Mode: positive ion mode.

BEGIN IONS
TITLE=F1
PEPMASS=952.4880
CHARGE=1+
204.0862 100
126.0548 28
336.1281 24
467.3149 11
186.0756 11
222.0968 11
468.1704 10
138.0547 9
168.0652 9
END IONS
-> Tentative composition C48H74NO18+. (p = 0.51). Observed at 5.3 min.
Peak assignments: m/z 468.1704 C18H30NO13+; m/z 467.3149 C30H43O4+; m/z 336.1281 C13H22NO9+; m/z 222.0968 C8H16NO6+; m/z 204.0862 C8H14NO5+; m/z 186.0756 C8H12NO4+; m/z 168.0652 C8H10NO3+; m/z 138.0547 C7H8NO2+; m/z 126.0548 C6H8NO2+

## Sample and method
Source: Albizia julibrissin
Acquired on: Orbitrap Fusion
Setting: botanical garden, adult live plants
Material: stem
Study: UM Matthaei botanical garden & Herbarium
